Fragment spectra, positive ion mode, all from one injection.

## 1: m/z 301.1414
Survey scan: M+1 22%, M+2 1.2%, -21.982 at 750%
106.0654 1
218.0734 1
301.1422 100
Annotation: Composition C16H22NaO4+; not identified further. Another ion of the same compound would help confirm this. It comes off at 383 s. Energy setting: 30.

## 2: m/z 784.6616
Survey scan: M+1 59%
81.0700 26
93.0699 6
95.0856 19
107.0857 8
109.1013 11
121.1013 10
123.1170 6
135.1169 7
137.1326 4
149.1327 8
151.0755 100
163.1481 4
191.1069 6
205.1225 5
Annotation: Best ion formula, uncertain: C53H86NO3+. Confidence 0.58. It comes off at 378 s. Energy setting: 30.
Peak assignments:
  205.1225: C13H17O2+
  191.1069: C12H15O2+
  163.1481: C12H19+
  151.0755: C9H11O2+
  149.1327: C11H17+
  137.1326: C10H17+
  135.1169: C10H15+
  123.1170: C9H15+
  121.1013: C9H13+
  109.1013: C8H13+
  107.0857: C8H11+
  95.0856: C7H11+
  93.0699: C7H9+
  81.0700: C6H9+

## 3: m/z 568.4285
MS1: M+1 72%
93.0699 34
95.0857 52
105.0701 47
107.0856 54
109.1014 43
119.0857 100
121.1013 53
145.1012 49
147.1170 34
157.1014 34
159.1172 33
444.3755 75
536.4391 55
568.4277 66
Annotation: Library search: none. Formula candidates: C36H59NO2P+, score 0.25. Low-mass fragments fit 159.1172 C12H15+, 157.1014 C12H13+, 147.1170 C11H15+, 145.1012 C11H13+, 121.1013 C9H13+, 119.0857 C9H11+, 109.1014 C8H13+, 107.0856 C8H11+, 105.0701 C8H9+, 95.0857 C7H11+, 93.0699 C7H9+. It comes off at 390 s. Energy setting: 30.

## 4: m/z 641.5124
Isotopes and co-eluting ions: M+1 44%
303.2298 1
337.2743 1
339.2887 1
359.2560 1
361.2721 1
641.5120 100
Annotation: Composition C39H70NaO5+; not identified further. Class: Glycerolipids. Confidence 0.97. It comes off at 382 s. Energy setting: 30.
Peak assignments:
  641.5120: C39H70NaO5+ precursor
  361.2721: C21H38NaO3+
  359.2560: C21H36NaO3+
  337.2743: C21H37O3+
  303.2298: C18H32NaO2+

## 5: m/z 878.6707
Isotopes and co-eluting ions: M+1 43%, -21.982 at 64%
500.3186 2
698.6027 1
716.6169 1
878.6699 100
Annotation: Likely formula C49H93NO10 ([M+Na]+, ion C49H93NNaO10+). This scan alone may not settle the call. Confidence 0.82. It comes off at 384 s. Energy setting: 30.
Peak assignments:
  878.6699: C49H93NNaO10+ precursor
  716.6169: C43H83NNaO5+ (C6H10O5 lost)
  500.3186: C24H47NNaO8+

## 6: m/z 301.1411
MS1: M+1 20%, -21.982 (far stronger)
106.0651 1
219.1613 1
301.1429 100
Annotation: Composition C16H22NaO4+; not identified further. Another ion of the same compound would help confirm this. It comes off at 376 s. Energy setting: 30.

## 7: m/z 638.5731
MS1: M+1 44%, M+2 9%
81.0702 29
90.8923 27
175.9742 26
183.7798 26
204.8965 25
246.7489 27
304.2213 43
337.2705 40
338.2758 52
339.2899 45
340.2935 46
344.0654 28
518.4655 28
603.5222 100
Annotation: Best ion formula, uncertain: C39H76NO5+. It comes off at 380 s. Energy setting: 30.

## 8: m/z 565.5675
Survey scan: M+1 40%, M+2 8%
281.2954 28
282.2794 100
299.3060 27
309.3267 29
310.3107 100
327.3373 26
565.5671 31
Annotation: Likely N-[2-(hexadecanoylamino)ethyl]octadecanamide, CCCCCCCCCCCCCCCCCC(=O)NCCNC(=O)CCCCCCCCCCCCCCC or a close isomer (C36H72N2O2, [M+H]+). Class: Fatty Acyls. Confidence 0.73. It comes off at 388 s. Energy setting: 30.
Peak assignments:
  565.5671: C36H73N2O2+ precursor
  327.3373: C20H43N2O+
  310.3107: C20H40NO+
  309.3267: C20H41N2+
  299.3060: C18H39N2O+
  282.2794: C18H36NO+
  281.2954: C18H37N2+
Possible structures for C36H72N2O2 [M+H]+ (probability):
  N-[2-(hexadecanoylamino)ethyl]octadecanamide, CCCCCCCCCCCCCCCCCC(=O)NCCNC(=O)CCCCCCCCCCCCCCC 0.73
  other 0.27

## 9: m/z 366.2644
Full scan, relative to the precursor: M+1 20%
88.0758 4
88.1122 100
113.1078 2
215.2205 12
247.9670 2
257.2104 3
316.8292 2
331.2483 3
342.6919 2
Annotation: Best ion formula, uncertain: C21H36NO4+. Confidence 0.74. It comes off at 389 s. Energy setting: 30.
Peak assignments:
  88.1122: C5H14N+
  88.0758: C4H10NO+

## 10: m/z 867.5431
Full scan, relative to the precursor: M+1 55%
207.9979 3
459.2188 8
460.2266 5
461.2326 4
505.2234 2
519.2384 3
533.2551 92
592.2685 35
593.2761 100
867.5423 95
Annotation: Best ion formula, uncertain: C55H71N4O5+. Confidence 0.65. It comes off at 380 s. Energy setting: 30.
Peak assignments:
  867.5423: C55H71N4O5+ precursor
  593.2761: C35H37N4O5+
  592.2685: C35H36N4O5+•
  533.2551: C33H33N4O3+
  459.2188: C30H27N4O+

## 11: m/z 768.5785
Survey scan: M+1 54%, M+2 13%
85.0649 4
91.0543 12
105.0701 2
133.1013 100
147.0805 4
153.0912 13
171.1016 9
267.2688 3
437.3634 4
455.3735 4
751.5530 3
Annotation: Likely formula C47H74O7 ([M+NH4]+, ion C47H78NO7+). Confidence 0.81. It comes off at 373 s. Energy setting: 30.
Peak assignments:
  171.1016: C9H15O3+
  153.0912: C9H13O2+
  133.1013: C10H13+
  91.0543: C7H7+
  85.0649: C5H9O+
Possible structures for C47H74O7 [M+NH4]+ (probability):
  CCCCCCCCCCCCCCCCCC(=O)OCC(O)C1OC(c2ccc(CCC)cc2)OC2C(CCC)OC(c3ccc(CCC)cc3)OC12 (in silico) 0.08
  CCCCCCCCCCCCCCCCCC(=O)OC(CO)C1OC(c2ccc(CCC)cc2)OC2C(CCC)OC(c3ccc(CCC)cc3)OC12 (in silico) 0.05
  other 0.87

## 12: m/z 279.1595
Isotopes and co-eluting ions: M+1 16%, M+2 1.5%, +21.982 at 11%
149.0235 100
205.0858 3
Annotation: Tentatively Dibutyl phthalate, CCCCOC(=O)c1ccccc1C(=O)OCCCC or a related isomer (C16H22O4, [M+H]+). Class: Benzene and substituted derivatives. Confidence 0.64. It comes off at 384 s. Energy setting: 30.
Peak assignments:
  149.0235: C8H5O3+ (C8H18O lost)
Possible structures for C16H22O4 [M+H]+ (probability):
  Dibutyl phthalate, CCCCOC(=O)c1ccccc1C(=O)OCCCC 0.48
  Diisobutyl phthalate, CC(C)COC(=O)c1ccccc1C(=O)OCC(C)C 0.06
  Octyl hydrogen phthalate, CCCCCCCCOC(=O)c1ccccc1C(=O)O 0.05
  Butyl isobutyl phthalate, CCCCOC(=O)c1ccccc1C(=O)OCC(C)C 0.04
  other 0.37

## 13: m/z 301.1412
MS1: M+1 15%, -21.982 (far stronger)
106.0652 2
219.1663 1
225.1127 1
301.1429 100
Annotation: Composition C16H22NaO4+; not identified further. Another ion of the same compound would help confirm this. It comes off at 381 s. Energy setting: 30.

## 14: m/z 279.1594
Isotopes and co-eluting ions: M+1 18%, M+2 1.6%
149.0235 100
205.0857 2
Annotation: Tentatively Dibutyl phthalate, CCCCOC(=O)c1ccccc1C(=O)OCCCC or a related isomer (C16H22O4, [M+H]+). Class: Benzene and substituted derivatives. Confidence 0.64. It comes off at 379 s. Energy setting: 30.
Peak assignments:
  149.0235: C8H5O3+ (C8H18O lost)
Possible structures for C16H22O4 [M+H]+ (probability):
  Dibutyl phthalate, CCCCOC(=O)c1ccccc1C(=O)OCCCC 0.48
  Diisobutyl phthalate, CC(C)COC(=O)c1ccccc1C(=O)OCC(C)C 0.08
  Octyl hydrogen phthalate, CCCCCCCCOC(=O)c1ccccc1C(=O)O 0.05
  MEHP, CCCCC(CC)COC(=O)c1ccccc1C(=O)O 0.04
  other 0.35

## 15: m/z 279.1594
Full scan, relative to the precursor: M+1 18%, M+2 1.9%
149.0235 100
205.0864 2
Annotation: Tentatively Dibutyl phthalate, CCCCOC(=O)c1ccccc1C(=O)OCCCC or a related isomer (C16H22O4, [M+H]+). Confidence 0.61. It comes off at 387 s. Energy setting: 30.
Peak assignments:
  149.0235: C8H5O3+ (C8H18O lost)
Possible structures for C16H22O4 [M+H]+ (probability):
  Dibutyl phthalate, CCCCOC(=O)c1ccccc1C(=O)OCCCC 0.48
  Diisobutyl phthalate, CC(C)COC(=O)c1ccccc1C(=O)OCC(C)C 0.07
  Octyl hydrogen phthalate, CCCCCCCCOC(=O)c1ccccc1C(=O)O 0.05
  other 0.40

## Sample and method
Organism: Arabidopsis thaliana
Acquired on: Thermo Q Exactive HF hybrid Orbitrap
Method: lipidomics, CSH C18, positive mode
Material: plant tissue
Title: Arabidopsis Nit1 knockout metabolomics
